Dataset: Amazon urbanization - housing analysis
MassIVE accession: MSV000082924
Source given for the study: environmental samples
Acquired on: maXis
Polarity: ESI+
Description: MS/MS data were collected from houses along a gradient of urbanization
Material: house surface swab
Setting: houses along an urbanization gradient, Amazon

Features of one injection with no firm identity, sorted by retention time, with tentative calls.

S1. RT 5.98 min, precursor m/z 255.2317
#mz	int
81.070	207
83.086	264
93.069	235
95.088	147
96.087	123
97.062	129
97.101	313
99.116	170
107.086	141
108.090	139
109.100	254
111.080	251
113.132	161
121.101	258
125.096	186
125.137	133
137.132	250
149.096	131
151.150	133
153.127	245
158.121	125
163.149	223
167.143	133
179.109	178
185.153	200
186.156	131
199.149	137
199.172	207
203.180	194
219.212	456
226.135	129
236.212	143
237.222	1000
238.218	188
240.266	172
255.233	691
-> Likely the lipid FA 16:1 (C16H30O2, [M+H]+).
Fragment ions: m/z 81.070 C6H9+ (loss of C10H22O2) | m/z 83.086 C6H11+ (loss of C10H20O2) | m/z 93.069 C7H9+ (loss of C9H22O2) | m/z 97.101 C7H13+ (loss of C9H18O2) | m/z 99.116 C7H15+ (loss of C9H16O2) | m/z 107.086 C8H11+ (loss of C8H20O2) | m/z 111.080 C7H11O+ (loss of C9H20O) | m/z 113.132 C8H17+ (loss of C8H14O2) | m/z 121.101 C9H13+ (loss of C7H18O2) | m/z 125.096 C8H13O+ (loss of C8H18O) | m/z 137.132 C10H17+ (loss of C6H14O2) | m/z 153.127 C10H17O+ (loss of C6H14O) | m/z 167.143 C11H19O+ (loss of C5H12O) | m/z 185.153 C11H21O2+ (loss of C5H10) | m/z 203.180 C15H23+ (loss of CH8O2) | m/z 219.212 C16H27+ (loss of 2 H2O) | m/z 237.222 C16H29O+ (loss of H2O) | m/z 255.233 C16H31O2+ precursor

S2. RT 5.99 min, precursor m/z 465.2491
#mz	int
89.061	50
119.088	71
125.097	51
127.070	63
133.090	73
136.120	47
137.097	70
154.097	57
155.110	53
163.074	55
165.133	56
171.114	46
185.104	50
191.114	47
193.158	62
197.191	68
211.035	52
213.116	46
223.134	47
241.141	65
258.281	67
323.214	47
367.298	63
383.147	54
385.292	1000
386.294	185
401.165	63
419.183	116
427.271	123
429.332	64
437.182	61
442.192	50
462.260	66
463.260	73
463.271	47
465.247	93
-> Tentatively CCCCCCCCCCCCOCCOCCOCCOCCOS(=O)(=O)O or a related isomer (C20H42O8S, [M+Na]+). Likely class: Organic sulfuric acids and derivatives. Another ion of the same compound would help confirm this.
Fragment ions: m/z 89.061 C4H9O2+ | m/z 119.088 C6H15S+ | m/z 193.158 C13H21O+ | m/z 197.191 C13H25O+ | m/z 241.141 C11H22NaO4+ | m/z 385.292 C20H42NaO5+ (loss of SO3) | m/z 465.247 C20H42NaO8S+ precursor

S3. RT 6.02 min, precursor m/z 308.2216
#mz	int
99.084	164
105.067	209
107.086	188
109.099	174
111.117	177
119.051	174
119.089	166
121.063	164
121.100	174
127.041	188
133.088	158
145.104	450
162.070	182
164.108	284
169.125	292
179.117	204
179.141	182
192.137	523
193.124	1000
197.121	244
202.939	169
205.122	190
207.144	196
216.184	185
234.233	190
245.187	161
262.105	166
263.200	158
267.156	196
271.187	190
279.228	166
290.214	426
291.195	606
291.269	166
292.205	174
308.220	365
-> Ion formula C18H30NO3+; adduct and structure open.

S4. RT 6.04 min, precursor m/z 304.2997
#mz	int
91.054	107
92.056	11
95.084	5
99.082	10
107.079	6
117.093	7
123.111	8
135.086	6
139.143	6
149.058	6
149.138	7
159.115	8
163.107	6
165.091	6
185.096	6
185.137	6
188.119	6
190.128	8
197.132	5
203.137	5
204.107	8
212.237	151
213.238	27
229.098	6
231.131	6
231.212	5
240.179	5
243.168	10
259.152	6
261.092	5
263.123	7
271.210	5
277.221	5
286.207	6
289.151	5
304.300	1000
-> Tentatively Benzododecinium, CCCCCCCCCCCC[N+](C)(C)Cc1ccccc1 or a related isomer (C21H38N, [M]+). This scan alone may not settle the call.
Fragment ions: m/z 91.054 C7H7+ | m/z 212.237 C14H30N+ (loss of C7H8) | m/z 304.300 C21H38N+ precursor
Ranked candidates for C21H38N [M]+: Benzododecinium, CCCCCCCCCCCC[N+](C)(C)Cc1ccccc1: 54% | none of these: 46%

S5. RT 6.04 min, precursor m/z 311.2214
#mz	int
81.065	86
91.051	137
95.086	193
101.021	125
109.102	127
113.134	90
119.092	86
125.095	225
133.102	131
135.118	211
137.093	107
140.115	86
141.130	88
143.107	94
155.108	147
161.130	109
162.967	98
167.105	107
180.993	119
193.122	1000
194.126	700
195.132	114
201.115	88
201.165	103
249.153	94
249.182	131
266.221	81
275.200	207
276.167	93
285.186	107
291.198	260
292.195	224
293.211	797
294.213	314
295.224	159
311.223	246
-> Best ion formula, uncertain: C18H31O4+.

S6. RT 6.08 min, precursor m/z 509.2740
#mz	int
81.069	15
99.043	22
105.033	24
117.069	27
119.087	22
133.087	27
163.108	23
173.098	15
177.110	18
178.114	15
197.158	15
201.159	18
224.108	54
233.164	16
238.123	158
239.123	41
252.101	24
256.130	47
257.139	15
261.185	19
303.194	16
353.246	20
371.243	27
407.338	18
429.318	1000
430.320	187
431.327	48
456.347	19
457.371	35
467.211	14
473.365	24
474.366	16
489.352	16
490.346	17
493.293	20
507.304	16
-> C22H46NaO9S+; most likely C22H46O9S as [M+Na]+. No structure assigned. Likely class: Organic sulfuric acids and derivatives.
Fragment ions: m/z 429.318 C22H46NaO6+ (loss of SO3)
Ranked candidates for C22H46O9S [M+Na]+: C12-alkyl-5-ethoxy-sulfate, CCCCCCCCCCCCOCCOCCOCCOCCOCCOS(=O)(=O)O: 43% | none of these: 57%

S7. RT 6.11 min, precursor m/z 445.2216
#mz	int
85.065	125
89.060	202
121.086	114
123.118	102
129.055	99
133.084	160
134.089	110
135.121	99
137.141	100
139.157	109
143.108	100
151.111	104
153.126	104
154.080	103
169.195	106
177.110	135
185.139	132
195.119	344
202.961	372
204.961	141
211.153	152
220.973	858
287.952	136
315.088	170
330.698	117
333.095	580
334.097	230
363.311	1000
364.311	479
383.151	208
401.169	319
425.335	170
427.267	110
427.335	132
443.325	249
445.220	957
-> Ion formula C20H38NaO7S+; adduct and structure open. Another ion of the same compound would help confirm this.

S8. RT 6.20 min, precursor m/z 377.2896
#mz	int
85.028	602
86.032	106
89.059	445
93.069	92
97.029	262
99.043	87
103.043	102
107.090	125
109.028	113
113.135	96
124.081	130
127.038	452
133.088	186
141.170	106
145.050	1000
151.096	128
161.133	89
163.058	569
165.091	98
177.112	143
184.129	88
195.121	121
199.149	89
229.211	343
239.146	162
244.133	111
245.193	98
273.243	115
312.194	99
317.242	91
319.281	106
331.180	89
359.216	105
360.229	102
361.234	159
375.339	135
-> Best ion formula, uncertain: C20H41O6+. Likely class: Fatty Acyls.
Fragment ions: m/z 85.028 C4H5O2+ | m/z 89.059 C4H9O2+ | m/z 93.069 C7H9+ | m/z 97.029 C5H5O2+ | m/z 99.043 C5H7O2+ | m/z 109.028 C6H5O2+ | m/z 127.038 C6H7O3+ | m/z 145.050 C6H9O4+ | m/z 151.096 C6H15O4+ | m/z 161.133 C12H17+ | m/z 165.091 C10H13O2+ | m/z 177.112 C8H17O4+ | m/z 195.121 C8H19O5+ (loss of C12H22O) | m/z 199.149 C15H19+ (loss of C5H22O6) | m/z 273.243 C16H33O3+ (loss of C4H8O3)
Ranked candidates for C20H40O6 [M+H]+: 2-(hydroxymethyl)-6-tetradecoxyoxane-3,4,5-triol, CCCCCCCCCCCCCCOC1OC(CO)C(O)C(O)C1O: 38% | 2-(hydroxymethyl)-6-tetradecan-2-yloxyoxane-3,4,5-triol, CCCCCCCCCCCCC(C)OC1OC(CO)C(O)C(O)C1O: 5% | none of these: 57%

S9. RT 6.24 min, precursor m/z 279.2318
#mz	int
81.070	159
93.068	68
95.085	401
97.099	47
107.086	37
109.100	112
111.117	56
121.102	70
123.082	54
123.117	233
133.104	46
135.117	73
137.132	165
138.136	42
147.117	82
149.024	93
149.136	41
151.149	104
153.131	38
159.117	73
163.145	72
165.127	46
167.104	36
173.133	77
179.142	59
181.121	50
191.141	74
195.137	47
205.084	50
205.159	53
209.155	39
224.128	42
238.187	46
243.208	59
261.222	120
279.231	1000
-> Ion formula C18H31O2+; adduct and structure open. Likely class: Fatty Acyls.
Fragment ions: m/z 81.070 C6H9+ (loss of C12H22O2) | m/z 95.085 C7H11+ (loss of C11H20O2) | m/z 107.086 C8H11+ (loss of C10H20O2) | m/z 109.100 C8H13+ (loss of C10H18O2) | m/z 111.117 C8H15+ (loss of C10H16O2) | m/z 121.102 C9H13+ (loss of C9H18O2) | m/z 123.117 C9H15+ (loss of C9H16O2) | m/z 135.117 C10H15+ (loss of C8H16O2) | m/z 137.132 C10H17+ (loss of C8H14O2) | m/z 147.117 C11H15+ (loss of C7H16O2) | m/z 165.127 C11H17O+ (loss of C7H14O) | m/z 179.142 C12H19O+ (loss of C6H12O) | m/z 181.121 C11H17O2+ (loss of C7H14) | m/z 195.137 C12H19O2+ (loss of C6H12) | m/z 205.159 C14H21O+ (loss of C4H10O) | m/z 209.155 C13H21O2+ (loss of C5H10) | m/z 261.222 C18H29O+ (loss of H2O) | m/z 279.231 C18H31O2+ precursor

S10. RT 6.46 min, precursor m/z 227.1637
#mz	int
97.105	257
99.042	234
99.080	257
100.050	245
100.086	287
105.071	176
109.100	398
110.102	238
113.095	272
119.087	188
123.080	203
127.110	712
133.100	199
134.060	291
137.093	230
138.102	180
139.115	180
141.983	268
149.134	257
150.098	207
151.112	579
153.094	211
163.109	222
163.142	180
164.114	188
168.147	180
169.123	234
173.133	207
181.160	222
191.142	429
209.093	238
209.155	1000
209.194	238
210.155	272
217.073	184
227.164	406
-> Ion formula C13H23O3+; adduct and structure open. Some main peaks are unassigned, so the spectrum may be mixed.

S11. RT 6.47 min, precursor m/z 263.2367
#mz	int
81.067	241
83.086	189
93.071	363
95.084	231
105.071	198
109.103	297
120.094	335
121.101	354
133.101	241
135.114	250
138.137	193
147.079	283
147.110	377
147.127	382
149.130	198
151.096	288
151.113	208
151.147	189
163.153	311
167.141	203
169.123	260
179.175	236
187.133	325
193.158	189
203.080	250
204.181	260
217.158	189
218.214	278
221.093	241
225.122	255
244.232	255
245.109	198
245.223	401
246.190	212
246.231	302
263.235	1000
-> Best ion formula, uncertain: C18H31O+. Some main peaks are unassigned, so the spectrum may be mixed.

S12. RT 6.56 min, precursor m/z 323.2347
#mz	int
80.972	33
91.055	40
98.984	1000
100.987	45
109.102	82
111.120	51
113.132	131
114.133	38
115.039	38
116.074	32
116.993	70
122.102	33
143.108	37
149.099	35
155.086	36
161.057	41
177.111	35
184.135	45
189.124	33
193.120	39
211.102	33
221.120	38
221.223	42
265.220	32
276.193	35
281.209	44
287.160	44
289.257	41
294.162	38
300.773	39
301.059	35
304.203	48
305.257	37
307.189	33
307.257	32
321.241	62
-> C16H36O4P+; most likely C16H35O4P as [M+H]+. No structure assigned. Likely class: Organic phosphoric acids and derivatives.
Fragment ions: m/z 91.055 C7H7+ | m/z 98.984 H4O4P+ | m/z 109.102 C8H13+ | m/z 113.132 C8H17+
Ranked candidates for C16H35O4P [M+H]+: Bis(2-ethylhexyl) phosphate, CCCCC(CC)COP(=O)(O)OCC(CC)CCCC: 24% | none of these: 76%

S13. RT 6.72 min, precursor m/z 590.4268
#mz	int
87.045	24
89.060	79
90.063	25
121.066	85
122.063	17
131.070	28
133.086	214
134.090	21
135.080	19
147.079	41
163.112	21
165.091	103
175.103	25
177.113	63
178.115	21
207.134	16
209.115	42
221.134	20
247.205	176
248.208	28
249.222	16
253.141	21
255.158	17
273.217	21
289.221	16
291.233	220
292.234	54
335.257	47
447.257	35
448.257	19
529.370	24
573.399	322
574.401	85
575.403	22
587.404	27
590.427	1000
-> Tentatively CCCCCCCCCc1ccc(OCCOCCOCCOCCOCCOCCOCCOCCO)cc1 or a related isomer (C31H56O9, [M+NH4]+).
Fragment ions: m/z 87.045 C4H7O2+ | m/z 131.070 C6H11O3+ | m/z 135.080 C9H11O+ | m/z 147.079 C10H11O+ | m/z 163.112 C11H15O+ | m/z 165.091 C10H13O2+ | m/z 221.134 C17H17+ | m/z 247.205 C17H27O+ | m/z 249.222 C17H29O+ | m/z 255.158 C14H23O4+ | m/z 291.233 C19H31O2+ | m/z 447.257 C22H39O9+ (loss of C9H21N) | m/z 448.257 C21H38NO9+ (loss of C10H22) | m/z 529.370 C29H53O8+ (loss of C2H7NO) | m/z 573.399 C31H57O9+ (loss of NH3) | m/z 590.427 C31H60NO9+ precursor
Ranked candidates for C31H56O9 [M+NH4]+: CCCCCCC(C)(C)c1ccc(OCCOCCOCCOCCOCCOCCOCCOCCO)cc1: 19% | CCCCCCCCCc1ccc(OCCOCCOCCOCCOCCOCCOCCOCCO)cc1: 18% | none of these: 63%

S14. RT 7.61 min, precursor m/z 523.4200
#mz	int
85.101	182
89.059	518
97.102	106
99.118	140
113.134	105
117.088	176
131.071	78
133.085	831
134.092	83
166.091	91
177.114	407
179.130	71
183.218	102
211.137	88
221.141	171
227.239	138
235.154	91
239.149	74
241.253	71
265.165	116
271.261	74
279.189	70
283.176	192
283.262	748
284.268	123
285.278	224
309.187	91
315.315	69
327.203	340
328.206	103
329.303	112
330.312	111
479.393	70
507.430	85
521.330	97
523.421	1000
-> C28H59O8+; most likely C28H58O8 as [M+H]+. No structure assigned. Likely class: Organooxygen compounds.
Fragment ions: m/z 85.101 C6H13+ | m/z 97.102 C7H13+ | m/z 99.118 C7H15+ | m/z 131.071 C6H11O3+ | m/z 227.239 C15H31O+ | m/z 235.154 C11H23O5+ | m/z 239.149 C10H23O6+ | m/z 241.253 C16H33O+ | m/z 265.165 C12H25O6+ | m/z 283.176 C12H27O7+ | m/z 283.262 C18H35O2+ | m/z 285.278 C18H37O2+ | m/z 327.203 C14H31O8+ (loss of C14H28) | m/z 329.303 C20H41O3+ (loss of C8H18O5) | m/z 479.393 C26H55O7+ (loss of C2H4O) | m/z 523.421 C28H59O8+ precursor
Ranked candidates for C28H58O8 [M+H]+: CCCCCCCCCCCCCCOCCOCCOCCOCCOCCOCCOCCO: 45% | none of these: 55%

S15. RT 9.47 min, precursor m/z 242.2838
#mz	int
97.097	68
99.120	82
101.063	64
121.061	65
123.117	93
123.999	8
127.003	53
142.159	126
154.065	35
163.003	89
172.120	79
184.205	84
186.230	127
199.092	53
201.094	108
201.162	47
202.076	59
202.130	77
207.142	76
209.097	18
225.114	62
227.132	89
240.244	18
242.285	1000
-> Best ion formula, uncertain: C16H36N+.
